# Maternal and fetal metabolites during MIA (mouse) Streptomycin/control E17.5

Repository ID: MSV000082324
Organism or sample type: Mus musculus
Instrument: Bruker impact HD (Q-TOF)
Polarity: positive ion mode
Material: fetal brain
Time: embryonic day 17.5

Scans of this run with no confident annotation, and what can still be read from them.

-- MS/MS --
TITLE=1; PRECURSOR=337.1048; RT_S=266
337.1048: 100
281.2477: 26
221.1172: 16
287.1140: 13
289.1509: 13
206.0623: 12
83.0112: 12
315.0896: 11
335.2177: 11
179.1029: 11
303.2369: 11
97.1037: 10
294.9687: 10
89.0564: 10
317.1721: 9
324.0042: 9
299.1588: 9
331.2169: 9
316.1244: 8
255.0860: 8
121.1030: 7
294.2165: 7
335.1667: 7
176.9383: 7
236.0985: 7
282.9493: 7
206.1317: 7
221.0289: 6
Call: Best ion formula, uncertain: C18H18NaO5+. This scan alone may not settle the call.

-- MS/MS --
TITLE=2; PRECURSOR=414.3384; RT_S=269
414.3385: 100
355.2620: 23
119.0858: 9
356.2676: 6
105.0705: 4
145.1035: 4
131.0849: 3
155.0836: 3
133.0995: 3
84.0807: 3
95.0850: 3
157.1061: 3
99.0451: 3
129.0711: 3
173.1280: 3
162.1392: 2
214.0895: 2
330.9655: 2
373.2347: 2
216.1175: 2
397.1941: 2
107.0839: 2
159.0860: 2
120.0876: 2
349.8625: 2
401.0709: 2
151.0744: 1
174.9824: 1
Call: Best ion formula, uncertain: C27H44NO2+. This scan alone may not settle the call.

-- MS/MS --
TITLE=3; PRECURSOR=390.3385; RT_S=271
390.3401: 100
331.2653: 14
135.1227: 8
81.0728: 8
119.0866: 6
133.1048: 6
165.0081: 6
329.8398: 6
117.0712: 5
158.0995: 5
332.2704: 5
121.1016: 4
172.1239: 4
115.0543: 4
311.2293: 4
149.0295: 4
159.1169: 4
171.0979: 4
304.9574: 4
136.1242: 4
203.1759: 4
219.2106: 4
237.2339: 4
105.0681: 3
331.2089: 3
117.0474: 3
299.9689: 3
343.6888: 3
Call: Best ion formula, uncertain: C25H44NO2+.

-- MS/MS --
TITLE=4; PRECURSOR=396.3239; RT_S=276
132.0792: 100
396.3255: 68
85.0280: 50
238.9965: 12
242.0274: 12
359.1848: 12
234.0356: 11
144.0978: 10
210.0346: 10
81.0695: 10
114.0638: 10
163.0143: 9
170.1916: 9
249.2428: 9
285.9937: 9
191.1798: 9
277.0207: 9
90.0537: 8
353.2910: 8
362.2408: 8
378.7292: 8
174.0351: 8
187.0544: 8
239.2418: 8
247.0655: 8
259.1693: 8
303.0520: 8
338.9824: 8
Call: Best ion formula, uncertain: C22H42N3O3+. Estimated probability 0.58.
Peaks: 81.0695 C6H9+; 85.0280 C4H5O2+; 170.1916 C11H24N+; 191.1798 C14H23+; 396.3255 precursor

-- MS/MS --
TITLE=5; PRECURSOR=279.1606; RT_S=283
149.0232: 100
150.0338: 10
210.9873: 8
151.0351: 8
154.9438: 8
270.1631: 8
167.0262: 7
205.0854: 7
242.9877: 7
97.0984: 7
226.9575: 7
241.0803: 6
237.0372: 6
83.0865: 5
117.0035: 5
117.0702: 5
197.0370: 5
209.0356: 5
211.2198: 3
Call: Tentatively Dibutyl phthalate, CCCCOC(=O)c1ccccc1C(=O)OCCCC or a related isomer (C16H22O4, [M+H]+). Likely class: Benzene and substituted derivatives. Estimated probability 0.58.
Peaks: 83.0865 C6H11+; 117.0702 C9H9+; 149.0232 C8H5O3+; 205.0854 C12H13O3+
Structure candidates for C16H22O4 [M+H]+, most likely first: 20% Dibutyl phthalate, CCCCOC(=O)c1ccccc1C(=O)OCCCC; 9% Butyl isobutyl phthalate, CCCCOC(=O)c1ccccc1C(=O)OCC(C)C; 71% other

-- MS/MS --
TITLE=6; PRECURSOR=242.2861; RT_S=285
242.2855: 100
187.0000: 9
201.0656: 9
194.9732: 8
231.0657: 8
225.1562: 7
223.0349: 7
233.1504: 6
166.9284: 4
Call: Best ion formula, uncertain: C16H36N+.

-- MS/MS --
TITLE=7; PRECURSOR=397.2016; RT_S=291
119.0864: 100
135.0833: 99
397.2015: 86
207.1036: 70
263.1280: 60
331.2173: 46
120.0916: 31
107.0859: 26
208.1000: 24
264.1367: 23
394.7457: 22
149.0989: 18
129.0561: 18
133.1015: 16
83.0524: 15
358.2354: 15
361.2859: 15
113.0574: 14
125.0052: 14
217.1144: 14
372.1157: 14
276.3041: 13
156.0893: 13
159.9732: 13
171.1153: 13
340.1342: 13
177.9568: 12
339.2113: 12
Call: Best ion formula, uncertain: C24H29O5+.

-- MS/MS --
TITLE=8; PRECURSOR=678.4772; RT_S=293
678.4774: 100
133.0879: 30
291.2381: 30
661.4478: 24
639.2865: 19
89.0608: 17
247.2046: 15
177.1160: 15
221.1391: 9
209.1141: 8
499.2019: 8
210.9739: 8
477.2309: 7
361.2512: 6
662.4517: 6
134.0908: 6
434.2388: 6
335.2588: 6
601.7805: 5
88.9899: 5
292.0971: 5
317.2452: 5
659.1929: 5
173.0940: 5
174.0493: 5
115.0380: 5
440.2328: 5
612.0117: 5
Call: Best ion formula, uncertain: C35H68NO11+.
